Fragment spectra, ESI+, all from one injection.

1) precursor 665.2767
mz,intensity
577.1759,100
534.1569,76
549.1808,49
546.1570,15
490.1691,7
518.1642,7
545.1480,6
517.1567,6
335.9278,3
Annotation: Tentative formulas, best first: C28H45N2O16+ (90% of fragment height). If C28H45N2O16+: main product ions: 577.1759 C24H33O16+, 549.1808 C23H33O15+, 518.1642 C25H28NO11+, 517.1567 C22H29O14+. Retention 3.4 min.

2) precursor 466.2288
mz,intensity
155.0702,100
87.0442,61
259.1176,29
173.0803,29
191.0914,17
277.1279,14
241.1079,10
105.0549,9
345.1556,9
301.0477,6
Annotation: [M+NH4]+ of C20H32O11, probably CC(O)CC(=O)OC(C)CC(=O)OC(C)CC(=O)OC(C)CC(=O)OC(C)CC(=O)O. Class: Carboxylic acids and derivatives. (p = 0.73). Retention 3.6 min.
Peak formulas, by exact mass: 345.1556 C16H25O8+; 277.1279 C12H21O7+; 259.1176 C12H19O6+; 241.1079 C12H17O5+; 191.0914 C8H15O5+; 173.0803 C8H13O4+; 155.0702 C8H11O3+; 105.0549 C4H9O3+; 87.0442 C4H7O2+
Possible structures for C20H32O11 [M+NH4]+ (probability): CC(O)CC(=O)OC(C)CC(=O)OC(C)CC(=O)OC(C)CC(=O)OC(C)CC(=O)O 73%; none of these 27%

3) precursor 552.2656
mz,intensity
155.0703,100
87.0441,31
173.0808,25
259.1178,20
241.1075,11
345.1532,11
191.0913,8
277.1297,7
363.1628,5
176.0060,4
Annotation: [M+NH4]+ of C24H38O13, probably CC(O)CC(=O)OC(C)CC(=O)OC(C)CC(=O)OC(C)CC(=O)OC(C)CC(=O)OC(C)CC(=O)O. Class: Carboxylic acids and derivatives. (p = 0.76). Retention 3.8 min.
Peak formulas, by exact mass: 345.1532 C16H25O8+; 259.1178 C12H19O6+; 241.1075 C12H17O5+; 191.0913 C8H15O5+; 173.0808 C8H13O4+; 155.0703 C8H11O3+; 87.0441 C4H7O2+
Possible structures for C24H38O13 [M+NH4]+ (probability): CC(O)CC(=O)OC(C)CC(=O)OC(C)CC(=O)OC(C)CC(=O)OC(C)CC(=O)OC(C)CC(=O)O 76%; none of these 24%

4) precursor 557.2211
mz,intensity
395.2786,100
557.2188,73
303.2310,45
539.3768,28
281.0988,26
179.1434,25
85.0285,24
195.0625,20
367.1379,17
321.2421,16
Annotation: The ion is C24H38NaO13+. Class: Carboxylic acids and derivatives. This ion alone may not settle the call. (p = 0.98). Retention 3.8 min.
Peak formulas, by exact mass: 557.2188 precursor; 367.1379 C18H23O8+; 321.2421 C20H33O3+; 303.2310 C20H31O2+; 281.0988 C12H18NaO6+; 195.0625 C8H12NaO4+; 179.1434 C12H19O+; 85.0285 C4H5O2+

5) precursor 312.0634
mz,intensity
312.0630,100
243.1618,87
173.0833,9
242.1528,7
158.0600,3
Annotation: The ion is C18H11NNaO3+. This ion alone may not settle the call. Retention 3.9 min.

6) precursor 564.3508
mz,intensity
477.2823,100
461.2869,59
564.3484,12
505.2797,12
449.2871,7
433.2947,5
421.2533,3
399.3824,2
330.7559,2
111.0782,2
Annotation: Tentative formulas, best first: C29H51NNaO8+ (77% of fragment height). Retention 4.0 min.

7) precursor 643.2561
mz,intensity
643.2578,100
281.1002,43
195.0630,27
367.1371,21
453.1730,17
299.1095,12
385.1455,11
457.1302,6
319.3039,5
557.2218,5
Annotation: [M+Na]+ of C28H44O15, probably CC(O)CC(=O)OC(C)CC(=O)OC(C)CC(=O)OC(C)CC(=O)OC(C)CC(=O)OC(C)CC(=O)OC(C)CC(=O)O. Class: Carboxylic acids and derivatives. (p = 0.78). Retention 4.1 min.
Peak formulas, by exact mass: 643.2578 precursor; 457.1302 C18H26NaO12+; 453.1730 C20H30NaO10+; 385.1455 C16H26NaO9+; 299.1095 C12H20NaO7+; 281.1002 C12H18NaO6+; 195.0630 C8H12NaO4+
Possible structures for C28H44O15 [M+Na]+ (probability): CC(O)CC(=O)OC(C)CC(=O)OC(C)CC(=O)OC(C)CC(=O)OC(C)CC(=O)OC(C)CC(=O)OC(C)CC(=O)O 78%; none of these 22%

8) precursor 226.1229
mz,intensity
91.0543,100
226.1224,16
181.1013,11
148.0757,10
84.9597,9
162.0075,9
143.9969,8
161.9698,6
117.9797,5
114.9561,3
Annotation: Tentative composition C15H16NO+. (p = 0.82). Retention 4.2 min.
Peak formulas, by exact mass: 226.1224 precursor; 181.1013 C14H13+; 148.0757 C9H10NO+; 91.0543 C7H7+

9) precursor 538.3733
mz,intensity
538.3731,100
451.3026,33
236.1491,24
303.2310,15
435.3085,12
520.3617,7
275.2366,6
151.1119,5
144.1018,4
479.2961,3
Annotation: Precursor loses H2O to 520.3617. By mass alone: 151.1119 C10H15O+, 144.1018 C7H14NO2+. Tentative formulas, best first: C28H53NNaO7+ (69% of fragment height). Retention 4.2 min.

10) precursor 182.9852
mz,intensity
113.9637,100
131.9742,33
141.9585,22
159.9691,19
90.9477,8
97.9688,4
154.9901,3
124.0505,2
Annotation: Likely inorganic or metal-containing ion. (p = 0.80). Retention 4.2 min.

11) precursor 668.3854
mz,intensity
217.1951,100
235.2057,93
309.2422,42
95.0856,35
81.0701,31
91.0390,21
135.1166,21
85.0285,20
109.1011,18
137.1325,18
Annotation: Tentative composition C31H58NO14+. Retention 4.3 min.
Peak formulas, by exact mass: 309.2422 C19H33O3+; 235.2057 C16H27O+; 217.1951 C16H25+; 137.1325 C10H17+; 135.1166 C10H15+; 109.1011 C8H13+; 95.0856 C7H11+; 91.0390 C3H7O3+; 85.0285 C4H5O2+; 81.0701 C6H9+

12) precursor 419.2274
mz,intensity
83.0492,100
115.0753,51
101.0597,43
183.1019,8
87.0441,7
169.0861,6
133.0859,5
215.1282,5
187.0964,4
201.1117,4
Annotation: Likely formula C20H34O9 ([M+H]+, ion C20H35O9+). (p = 0.81). Retention 4.3 min.
Peak formulas, by exact mass: 215.1282 C11H19O4+; 183.1019 C10H15O3+; 169.0861 C9H13O3+; 133.0859 C6H13O3+; 115.0753 C6H11O2+; 101.0597 C5H9O2+; 87.0441 C4H7O2+; 83.0492 C5H7O+

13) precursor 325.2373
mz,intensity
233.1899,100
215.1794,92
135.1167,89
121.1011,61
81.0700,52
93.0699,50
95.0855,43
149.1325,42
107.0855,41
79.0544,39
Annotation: Likely the lipid MG 16:3 (C19H32O4, [M+H]+). (p = 0.88). Retention 4.4 min.
Peak formulas, by exact mass: 233.1899 C16H25O+; 215.1794 C16H23+; 149.1325 C11H17+; 135.1167 C10H15+; 121.1011 C9H13+; 107.0855 C8H11+; 95.0855 C7H11+; 93.0699 C7H9+; 81.0700 C6H9+; 79.0544 C6H7+

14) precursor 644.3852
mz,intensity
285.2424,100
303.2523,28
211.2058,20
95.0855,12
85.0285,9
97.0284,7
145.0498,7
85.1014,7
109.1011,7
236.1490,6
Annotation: Tentative composition C29H58NO14+. Retention 4.4 min.
Peak formulas, by exact mass: 303.2523 C17H35O4+; 285.2424 C17H33O3+; 236.1490 C10H22NO5+; 211.2058 C14H27O+; 145.0498 C6H9O4+; 109.1011 C8H13+; 97.0284 C5H5O2+; 95.0855 C7H11+; 85.1014 C6H13+; 85.0285 C4H5O2+

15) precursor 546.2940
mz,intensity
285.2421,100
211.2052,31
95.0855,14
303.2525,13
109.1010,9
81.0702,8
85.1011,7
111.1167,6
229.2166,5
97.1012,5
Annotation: Tentatively the lipid SQMG 14:0 (C23H44O11S, [M+NH4]+). (p = 0.67). Retention 4.4 min.
Peak formulas, by exact mass: 303.2525 C17H35O4+; 285.2421 C17H33O3+; 229.2166 C14H29O2+; 211.2052 C14H27O+; 111.1167 C8H15+; 109.1010 C8H13+; 97.1012 C7H13+; 95.0855 C7H11+; 85.1011 C6H13+; 81.0702 C6H9+

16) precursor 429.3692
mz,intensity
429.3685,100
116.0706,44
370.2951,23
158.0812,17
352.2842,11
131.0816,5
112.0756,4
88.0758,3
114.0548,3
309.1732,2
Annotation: Tentative composition C24H49N2O4+. Class: Carboxylic acids and derivatives. (p = 0.69). Retention 4.4 min.
Peak formulas, by exact mass: 429.3685 precursor; 370.2951 C21H40NO4+; 352.2842 C21H38NO3+; 158.0812 C7H12NO3+; 131.0816 C5H11N2O2+; 116.0706 C5H10NO2+; 114.0548 C5H8NO2+; 112.0756 C6H10NO+; 88.0758 C4H10NO+

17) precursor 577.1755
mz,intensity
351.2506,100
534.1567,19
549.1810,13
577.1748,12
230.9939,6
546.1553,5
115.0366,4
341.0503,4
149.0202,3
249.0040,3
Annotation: Tentative composition C37H25N2O5+. This ion alone may not settle the call. Some main peaks are unassigned, so the spectrum may be mixed. Retention 4.5 min.

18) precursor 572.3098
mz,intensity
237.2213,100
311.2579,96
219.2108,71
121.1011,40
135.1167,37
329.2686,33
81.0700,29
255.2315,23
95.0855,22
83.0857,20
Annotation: Likely the lipid SQMG 16:1 (C25H46O11S, [M+NH4]+). (p = 0.79). Retention 4.5 min.
Peak formulas, by exact mass: 329.2686 C19H37O4+; 311.2579 C19H35O3+; 255.2315 C16H31O2+; 237.2213 C16H29O+; 219.2108 C16H27+; 135.1167 C10H15+; 121.1011 C9H13+; 95.0855 C7H11+; 83.0857 C6H11+; 81.0700 C6H9+

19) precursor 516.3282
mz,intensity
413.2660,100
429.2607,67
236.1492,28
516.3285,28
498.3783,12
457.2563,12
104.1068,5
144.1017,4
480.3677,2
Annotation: Likely formula C28H47NO6 ([M+Na]+, ion C28H47NNaO6+). This scan alone may not settle the call. (p = 0.74). Retention 4.6 min.
Peak formulas, by exact mass: 516.3285 precursor; 457.2563 C25H38NaO6+; 429.2607 C24H38NaO5+; 413.2660 C24H38NaO4+; 236.1492 C10H22NO5+; 144.1017 C7H14NO2+; 104.1068 C5H14NO+
Possible structures for C28H47NO6 [M+Na]+ (probability): CC(CCC(=O)N(CCO)CCO)C1CCC2C3C(=O)CC4CC(O)CCC4(C)C3CC(O)C12C (in silico) 8%; CCOC(=O)CNC(=O)CCC(C)C1CCC2C3C(O)CC4CC(O)CCC4(C)C3CC(O)C12C 3%; none of these 89%

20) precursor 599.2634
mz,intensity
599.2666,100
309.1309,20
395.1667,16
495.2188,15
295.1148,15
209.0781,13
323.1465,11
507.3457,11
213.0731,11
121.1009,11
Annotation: Likely formula C27H44O13 ([M+Na]+, ion C27H44NaO13+). (p = 0.83). Retention 4.6 min.
Peak formulas, by exact mass: 599.2666 precursor; 495.2188 C23H36NaO10+; 395.1667 C18H28NaO8+; 323.1465 C15H24NaO6+; 309.1309 C14H22NaO6+; 295.1148 C13H20NaO6+; 213.0731 C8H14NaO5+; 209.0781 C9H14NaO4+; 121.1009 C9H13+

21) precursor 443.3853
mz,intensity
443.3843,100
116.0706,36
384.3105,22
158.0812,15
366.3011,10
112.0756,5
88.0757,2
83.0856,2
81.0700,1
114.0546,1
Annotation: Precursor loses C3H9N to 384.3105. By mass alone: 158.0812 C7H12NO3+, 116.0706 C5H10NO2+, 112.0756 C6H10NO+, 88.0757 C4H10NO+, 83.0856 C6H11+. Tentative formulas, best first: C25H51N2O4+ (87% of fragment height). Retention 4.6 min.

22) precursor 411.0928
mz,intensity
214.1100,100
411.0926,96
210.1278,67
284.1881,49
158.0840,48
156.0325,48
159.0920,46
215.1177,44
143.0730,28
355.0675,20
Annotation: By mass alone: 159.0920 C10H11N2+. Retention 4.6 min.

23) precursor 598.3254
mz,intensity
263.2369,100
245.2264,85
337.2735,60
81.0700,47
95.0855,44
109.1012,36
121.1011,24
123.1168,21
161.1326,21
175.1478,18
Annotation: Tentatively the lipid SQMG 18:2 (C27H48O11S, [M+NH4]+). (p = 0.57). Retention 4.7 min.
Peak formulas, by exact mass: 337.2735 C21H37O3+; 263.2369 C18H31O+; 245.2264 C18H29+; 175.1478 C13H19+; 161.1326 C12H17+; 123.1168 C9H15+; 121.1011 C9H13+; 109.1012 C8H13+; 95.0855 C7H11+; 81.0700 C6H9+

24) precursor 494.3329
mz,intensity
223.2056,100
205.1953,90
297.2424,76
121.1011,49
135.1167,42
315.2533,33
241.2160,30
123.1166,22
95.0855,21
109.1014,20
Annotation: Tentative formulas, best first: C24H48NO9+ (100% of fragment height). The first would be C24H44O9 as [M+NH4]+. If C24H48NO9+: main product ions: 315.2533 C18H35O4+, 297.2424 C18H33O3+, 241.2160 C15H29O2+, 223.2056 C15H27O+, 205.1953 C15H25+, 135.1167 C10H15+, 123.1166 C9H15+, 121.1011 C9H13+, 109.1014 C8H13+, 95.0855 C7H11+. Retention 4.7 min.

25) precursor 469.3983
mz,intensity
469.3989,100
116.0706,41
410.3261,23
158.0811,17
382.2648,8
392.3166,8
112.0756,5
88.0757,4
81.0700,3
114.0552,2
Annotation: Precursor loses C3H9N to 410.3261. Tentative formulas, best first: C27H53N2O4+ (86% of fragment height). The first would be C27H52N2O4 as [M+H]+. If C27H53N2O4+: main product ions: 410.3261 C24H44NO4+, 392.3166 C24H42NO3+, 158.0811 C7H12NO3+, 116.0706 C5H10NO2+, 114.0552 C5H8NO2+, 112.0756 C6H10NO+, 88.0757 C4H10NO+, 81.0700 C6H9+. Retention 4.8 min.

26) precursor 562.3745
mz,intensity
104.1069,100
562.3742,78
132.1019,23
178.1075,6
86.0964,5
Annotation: [M+H]+ of C32H51NO7; a weak lead is LDGCC 22:6, CCC=CCC=CCC=CCC=CCC=CCC=CCCC(=O)OCC(O)COC(OCC[N+](C)(C)C)C(=O)[O-] or something close to it. Class: Glycerolipids. (p = 0.66). Retention 4.8 min.
Peak formulas, by exact mass: 562.3742 precursor; 178.1075 C7H16NO4+; 132.1019 C6H14NO2+; 104.1069 C5H14NO+; 86.0964 C5H12N+
Possible structures for C32H51NO7 [M+H]+ (probability): LDGCC 22:6, CCC=CCC=CCC=CCC=CCC=CCC=CCCC(=O)OCC(O)COC(OCC[N+](C)(C)C)C(=O)[O-] 66%; CCC=CCC=CCC=CCC=CCC=CCC=CCCC(=O)OC(CO)COC(OCC[N+](C)(C)C)C(=O)[O-] (in silico) 3%; none of these 31%

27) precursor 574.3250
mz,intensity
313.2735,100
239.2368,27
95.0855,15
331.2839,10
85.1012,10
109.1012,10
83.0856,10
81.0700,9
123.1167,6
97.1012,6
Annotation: Tentatively the lipid SQMG 16:0 (C25H48O11S, [M+NH4]+). (p = 0.59). Retention 4.8 min.
Peak formulas, by exact mass: 331.2839 C19H39O4+; 313.2735 C19H37O3+; 239.2368 C16H31O+; 123.1167 C9H15+; 109.1012 C8H13+; 97.1012 C7H13+; 95.0855 C7H11+; 85.1012 C6H13+; 83.0856 C6H11+; 81.0700 C6H9+

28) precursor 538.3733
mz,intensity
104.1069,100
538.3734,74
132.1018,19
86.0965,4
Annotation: Tentative composition C28H53NNaO7+. This ion alone may not settle the call. (p = 0.54). Retention 4.9 min.
Peak formulas, by exact mass: 538.3734 precursor; 132.1018 C6H14NO2+; 104.1069 C5H14NO+

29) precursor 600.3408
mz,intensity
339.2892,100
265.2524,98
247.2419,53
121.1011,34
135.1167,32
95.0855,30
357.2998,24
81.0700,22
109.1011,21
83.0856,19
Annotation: Tentatively the lipid SQMG 18:1 (C27H50O11S, [M+NH4]+). (p = 0.57). Retention 4.9 min.
Peak formulas, by exact mass: 357.2998 C21H41O4+; 339.2892 C21H39O3+; 265.2524 C18H33O+; 247.2419 C18H31+; 135.1167 C10H15+; 121.1011 C9H13+; 109.1011 C8H13+; 95.0855 C7H11+; 83.0856 C6H11+; 81.0700 C6H9+

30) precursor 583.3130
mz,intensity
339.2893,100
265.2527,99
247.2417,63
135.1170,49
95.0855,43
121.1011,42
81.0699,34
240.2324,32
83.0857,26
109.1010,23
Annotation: Tentatively the lipid SQMG 18:1 (C27H50O11S, [M+H]+). (p = 0.55). Retention 4.9 min.
Peak formulas, by exact mass: 339.2893 C21H39O3+; 265.2527 C18H33O+; 247.2417 C18H31+; 135.1170 C10H15+; 121.1011 C9H13+; 109.1010 C8H13+; 95.0855 C7H11+; 83.0857 C6H11+; 81.0699 C6H9+

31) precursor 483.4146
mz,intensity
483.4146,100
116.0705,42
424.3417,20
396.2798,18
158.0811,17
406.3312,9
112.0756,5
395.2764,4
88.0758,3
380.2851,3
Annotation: Tentative composition C28H55N2O4+. Class: Carboxylic acids and derivatives. (p = 0.70). Retention 5.0 min.
Peak formulas, by exact mass: 483.4146 precursor; 424.3417 C25H46NO4+; 406.3312 C25H44NO3+; 158.0811 C7H12NO3+; 116.0705 C5H10NO2+; 112.0756 C6H10NO+; 88.0758 C4H10NO+

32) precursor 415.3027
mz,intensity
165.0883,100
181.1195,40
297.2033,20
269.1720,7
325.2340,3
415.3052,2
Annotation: Not annotated. Retention 5.0 min.

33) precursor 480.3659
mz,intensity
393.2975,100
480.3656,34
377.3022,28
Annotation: Tentative composition C26H51NNaO5+. (p = 0.51). Retention 5.0 min.
Peak formulas, by exact mass: 480.3656 precursor; 393.2975 C22H42NaO4+; 377.3022 C22H42NaO3+

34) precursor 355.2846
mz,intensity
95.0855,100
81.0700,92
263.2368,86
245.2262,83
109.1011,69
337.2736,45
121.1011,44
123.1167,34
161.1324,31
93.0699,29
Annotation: Likely formula C21H38O4 ([M+H]+, ion C21H39O4+). (p = 0.95). Retention 5.1 min.
Peak formulas, by exact mass: 337.2736 C21H37O3+; 263.2368 C18H31O+; 245.2262 C18H29+; 161.1324 C12H17+; 123.1167 C9H15+; 121.1011 C9H13+; 109.1011 C8H13+; 95.0855 C7H11+; 93.0699 C7H9+; 81.0700 C6H9+

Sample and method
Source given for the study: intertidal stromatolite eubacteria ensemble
Instrument: Q Exactive
Preparation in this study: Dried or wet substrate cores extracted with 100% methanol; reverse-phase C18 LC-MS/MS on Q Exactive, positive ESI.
Run details: core depth: top; material: stromatolite substrate core; extract: methanol (100%); method: C18 reverse phase, positive ESI, Q Exactive
Data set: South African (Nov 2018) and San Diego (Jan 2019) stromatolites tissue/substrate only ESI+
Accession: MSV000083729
